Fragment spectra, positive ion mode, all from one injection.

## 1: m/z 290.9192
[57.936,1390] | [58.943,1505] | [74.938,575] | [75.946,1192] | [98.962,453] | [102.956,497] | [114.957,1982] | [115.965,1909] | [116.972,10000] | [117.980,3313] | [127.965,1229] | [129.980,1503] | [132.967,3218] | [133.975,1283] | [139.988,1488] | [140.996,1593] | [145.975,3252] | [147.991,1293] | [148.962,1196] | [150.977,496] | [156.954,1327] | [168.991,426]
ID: Likely inorganic or metal-containing ion. Estimated probability 0.80. RT = 29.6 min

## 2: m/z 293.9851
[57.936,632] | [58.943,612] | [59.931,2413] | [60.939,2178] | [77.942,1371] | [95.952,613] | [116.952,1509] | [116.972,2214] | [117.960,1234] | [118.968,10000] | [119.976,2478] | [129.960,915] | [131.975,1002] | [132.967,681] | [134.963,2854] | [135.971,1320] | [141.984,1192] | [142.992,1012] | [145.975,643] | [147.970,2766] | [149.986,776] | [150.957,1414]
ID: Likely inorganic or metal-containing ion. Estimated probability 0.80. RT = 29.6 min

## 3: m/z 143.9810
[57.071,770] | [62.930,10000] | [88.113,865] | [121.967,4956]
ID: Likely inorganic or metal-containing ion. Estimated probability 0.80. RT = 29.6 min

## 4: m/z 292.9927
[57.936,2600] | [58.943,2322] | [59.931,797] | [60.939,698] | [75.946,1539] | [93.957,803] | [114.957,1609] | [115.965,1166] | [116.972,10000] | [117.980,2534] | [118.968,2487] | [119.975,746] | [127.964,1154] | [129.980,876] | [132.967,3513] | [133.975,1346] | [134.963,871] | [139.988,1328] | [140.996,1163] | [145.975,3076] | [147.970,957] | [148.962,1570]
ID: Likely inorganic or metal-containing ion. Estimated probability 0.80. RT = 29.7 min

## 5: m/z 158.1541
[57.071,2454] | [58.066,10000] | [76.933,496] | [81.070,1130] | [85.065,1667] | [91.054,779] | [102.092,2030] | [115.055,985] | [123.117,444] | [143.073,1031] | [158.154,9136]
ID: Tentatively 2,2,6,6-Tetramethyl-4-piperidinol, CC1(C)CC(O)CC(C)(C)N1 or a related isomer (C9H19NO, [M+H]+). Estimated probability 0.52. RT = 29.7 min.
Ranked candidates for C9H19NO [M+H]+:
- 2,2,6,6-Tetramethyl-4-piperidinol, CC1(C)CC(O)CC(C)(C)N1: 0.39
- something else: 0.61
Peaks:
- m/z 57.071 C4H9+ (loss of C5H11NO)
- m/z 58.066 C3H8N+ (loss of C6H12O)
- m/z 81.070 C6H9+ (loss of C3H11NO)
- m/z 85.065 C5H9O+ (loss of C4H11N)
- m/z 102.092 C5H12NO+ (loss of C4H8)
- m/z 123.117 C9H15+ (loss of H2O + NH3)
- m/z 158.154 C9H20NO+ precursor

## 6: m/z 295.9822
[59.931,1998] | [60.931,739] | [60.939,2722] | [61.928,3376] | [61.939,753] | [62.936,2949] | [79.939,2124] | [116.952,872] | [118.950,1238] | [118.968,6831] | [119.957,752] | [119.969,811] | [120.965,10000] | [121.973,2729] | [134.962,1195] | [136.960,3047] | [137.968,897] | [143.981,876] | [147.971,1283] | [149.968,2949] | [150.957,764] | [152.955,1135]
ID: Likely inorganic or metal-containing ion. Estimated probability 0.65. RT = 29.7 min

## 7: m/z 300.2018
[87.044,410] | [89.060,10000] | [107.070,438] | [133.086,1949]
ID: Likely Hexaethylene glycol, OCCOCCOCCOCCOCCOCCO or a close isomer (C12H26O7, [M+NH4]+). Class: Organooxygen compounds. Estimated probability 0.90. RT = 29.7 min.
Ranked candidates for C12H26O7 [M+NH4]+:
- Hexaethylene glycol, OCCOCCOCCOCCOCCOCCO: 0.45
- something else: 0.55
Peaks:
- m/z 87.044 C4H7O2+
- m/z 89.060 C4H9O2+
- m/z 107.070 C4H11O3+ (loss of C8H19NO4)
- m/z 133.086 C6H13O3+ (loss of C6H17NO4)

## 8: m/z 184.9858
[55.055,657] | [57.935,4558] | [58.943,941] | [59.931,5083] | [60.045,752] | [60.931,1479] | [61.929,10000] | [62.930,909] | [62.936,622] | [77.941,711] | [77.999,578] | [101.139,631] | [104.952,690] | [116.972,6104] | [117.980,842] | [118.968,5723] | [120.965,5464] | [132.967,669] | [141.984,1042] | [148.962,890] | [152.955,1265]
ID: Likely inorganic or metal-containing ion. Estimated probability 0.80. RT = 29.7 min

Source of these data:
Acquired on: Thermo-Fisher Q-Orbitrap MS/MS
Preparation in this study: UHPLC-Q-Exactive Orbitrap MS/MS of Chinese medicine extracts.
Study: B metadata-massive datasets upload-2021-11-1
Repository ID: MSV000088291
